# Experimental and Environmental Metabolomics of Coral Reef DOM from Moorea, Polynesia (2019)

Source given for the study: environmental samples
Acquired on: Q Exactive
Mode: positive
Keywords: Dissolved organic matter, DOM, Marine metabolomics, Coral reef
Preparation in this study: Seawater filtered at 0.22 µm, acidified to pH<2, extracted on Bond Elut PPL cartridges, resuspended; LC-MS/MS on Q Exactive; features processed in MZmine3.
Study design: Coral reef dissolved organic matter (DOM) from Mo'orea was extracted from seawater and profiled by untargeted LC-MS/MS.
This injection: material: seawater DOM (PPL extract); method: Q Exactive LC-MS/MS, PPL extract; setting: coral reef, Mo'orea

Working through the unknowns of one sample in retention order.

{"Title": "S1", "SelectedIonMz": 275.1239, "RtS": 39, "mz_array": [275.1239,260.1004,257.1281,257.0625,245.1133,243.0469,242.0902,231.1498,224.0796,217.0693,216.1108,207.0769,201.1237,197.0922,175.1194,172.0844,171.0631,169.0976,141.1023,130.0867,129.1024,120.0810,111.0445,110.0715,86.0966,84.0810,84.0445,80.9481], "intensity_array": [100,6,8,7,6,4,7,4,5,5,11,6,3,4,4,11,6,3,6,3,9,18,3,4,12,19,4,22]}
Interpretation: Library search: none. No formula scored well. Neutral losses: CH2O to 245.1133, C2H2O3 to 201.1237. Small ions: 169.0976 C8H13N2O2+, 141.1023 C7H13N2O+, 130.0867 C6H12NO2+, 129.1024 C6H13N2O+, 111.0445 C6H7O2+, 110.0715 C5H8N3+, 86.0966 C5H12N+, 84.0810 C5H10N+, 84.0445 C4H6NO+. Often a marker: 110.0715 (histidine immonium), 86.0966 (leucine or isoleucine immonium), 84.0810 (lysine or pipecolate immonium); isomers are possible.

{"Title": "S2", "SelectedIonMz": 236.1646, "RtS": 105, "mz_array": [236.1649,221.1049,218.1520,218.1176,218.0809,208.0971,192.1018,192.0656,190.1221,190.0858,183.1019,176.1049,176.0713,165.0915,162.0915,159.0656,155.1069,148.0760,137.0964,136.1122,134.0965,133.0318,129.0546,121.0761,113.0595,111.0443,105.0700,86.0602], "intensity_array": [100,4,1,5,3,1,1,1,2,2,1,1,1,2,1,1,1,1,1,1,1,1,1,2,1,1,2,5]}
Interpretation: Ion formula C14H22NO2+; adduct and structure open.

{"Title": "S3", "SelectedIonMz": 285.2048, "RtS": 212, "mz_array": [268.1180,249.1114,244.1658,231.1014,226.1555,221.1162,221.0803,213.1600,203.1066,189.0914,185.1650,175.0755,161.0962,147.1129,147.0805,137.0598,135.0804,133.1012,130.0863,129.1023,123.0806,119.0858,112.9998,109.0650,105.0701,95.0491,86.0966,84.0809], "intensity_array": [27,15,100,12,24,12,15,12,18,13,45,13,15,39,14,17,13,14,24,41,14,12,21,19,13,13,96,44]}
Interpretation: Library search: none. No formula scored well. Small ions: 123.0806 C8H11O+, 109.0650 C7H9O+, 95.0491 C6H7O+, 86.0966 C5H12N+, 84.0809 C5H10N+. Often a marker: 86.0966 (leucine or isoleucine immonium), 84.0809 (lysine or pipecolate immonium); isomers are possible.

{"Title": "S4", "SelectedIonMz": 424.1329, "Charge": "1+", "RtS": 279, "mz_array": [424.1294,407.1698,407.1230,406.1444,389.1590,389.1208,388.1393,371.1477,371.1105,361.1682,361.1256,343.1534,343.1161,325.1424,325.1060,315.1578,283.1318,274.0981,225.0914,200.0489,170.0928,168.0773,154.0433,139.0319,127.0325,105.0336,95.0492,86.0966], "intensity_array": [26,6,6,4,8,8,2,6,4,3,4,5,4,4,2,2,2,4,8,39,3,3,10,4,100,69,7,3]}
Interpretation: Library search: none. Formula candidates: C22H22N3O4S+, score 0.50. Top candidate: [M+H]+ of C22H21N3O4S. If C22H22N3O4S+: peaks explained: 154.0433 C6H8N3S+, 127.0325 C5H7N2S+, 105.0336 C7H5O+, 95.0492 C6H7O+.

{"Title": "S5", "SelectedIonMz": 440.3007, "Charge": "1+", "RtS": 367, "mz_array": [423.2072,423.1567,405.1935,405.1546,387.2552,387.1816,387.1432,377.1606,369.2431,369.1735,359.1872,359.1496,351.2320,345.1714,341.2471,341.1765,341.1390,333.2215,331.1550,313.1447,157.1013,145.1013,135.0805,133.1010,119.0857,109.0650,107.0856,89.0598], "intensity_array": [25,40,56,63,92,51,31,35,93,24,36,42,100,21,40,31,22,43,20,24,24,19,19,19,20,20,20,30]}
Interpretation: Ion C24H42NO6+, likely [M+NH4]+ of C24H38O6; structure open. Much of the strong signal is not assigned to this ion.

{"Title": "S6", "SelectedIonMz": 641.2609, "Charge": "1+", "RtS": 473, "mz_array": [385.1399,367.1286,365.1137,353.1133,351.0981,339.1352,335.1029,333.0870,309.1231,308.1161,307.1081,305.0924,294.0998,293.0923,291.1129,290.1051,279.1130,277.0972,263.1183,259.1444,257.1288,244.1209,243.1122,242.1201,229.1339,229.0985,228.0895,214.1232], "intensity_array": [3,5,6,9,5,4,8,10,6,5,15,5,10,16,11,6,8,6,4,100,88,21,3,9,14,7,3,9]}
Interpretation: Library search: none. Formula candidates: C35H37N4O8+, score 0.15.

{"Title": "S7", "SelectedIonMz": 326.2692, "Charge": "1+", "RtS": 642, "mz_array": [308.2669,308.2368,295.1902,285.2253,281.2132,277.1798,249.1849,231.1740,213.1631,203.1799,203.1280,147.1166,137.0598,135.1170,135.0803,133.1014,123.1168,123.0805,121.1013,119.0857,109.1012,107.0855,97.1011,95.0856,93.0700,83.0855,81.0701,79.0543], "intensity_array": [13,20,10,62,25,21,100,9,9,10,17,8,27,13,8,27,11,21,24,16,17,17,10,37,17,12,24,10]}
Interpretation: Tentative composition C19H36NO3+.
Annotated peaks: 249.1849 = C16H25O2+ (C3H11NO lost); 231.1740 = C16H23O+ (C3H13NO2 lost); 213.1631 = C16H21+ (C3H15NO3 lost); 147.1166 = C11H15+ (C8H21NO3 lost); 137.0598 = C8H9O2+ (C11H27NO lost); 135.1170 = C10H15+ (C9H21NO3 lost); 135.0803 = C9H11O+ (C10H25NO2 lost); 133.1014 = C10H13+ (C9H23NO3 lost); 123.1168 = C9H15+; 123.0805 = C8H11O+; 121.1013 = C9H13+; 119.0857 = C9H11+; 109.1012 = C8H13+; 107.0855 = C8H11+; 97.1011 = C7H13+; 95.0856 = C7H11+; 93.0700 = C7H9+; 83.0855 = C6H11+; 81.0701 = C6H9+; 79.0543 = C6H7+

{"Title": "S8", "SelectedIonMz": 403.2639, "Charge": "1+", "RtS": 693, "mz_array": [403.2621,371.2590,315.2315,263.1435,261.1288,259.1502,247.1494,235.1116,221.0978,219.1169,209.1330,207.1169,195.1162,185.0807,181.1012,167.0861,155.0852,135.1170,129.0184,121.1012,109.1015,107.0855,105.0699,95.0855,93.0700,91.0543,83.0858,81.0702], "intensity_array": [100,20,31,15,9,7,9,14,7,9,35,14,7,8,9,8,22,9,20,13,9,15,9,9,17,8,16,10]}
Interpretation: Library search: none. Formula candidates: C28H35O2+, score 0.35. Small ions: 167.0861 C13H11+, 155.0852 C12H11+, 135.1170 C10H15+, 129.0184 C5H5O4+, 121.1012 C9H13+, 109.1015 C8H13+, 107.0855 C8H11+, 105.0699 C8H9+, 95.0855 C7H11+, 93.0700 C7H9+, 91.0543 C7H7+, 83.0858 C6H11+, 81.0702 C6H9+. Often a marker: 91.0543 (benzyl or tropylium); isomers are possible.
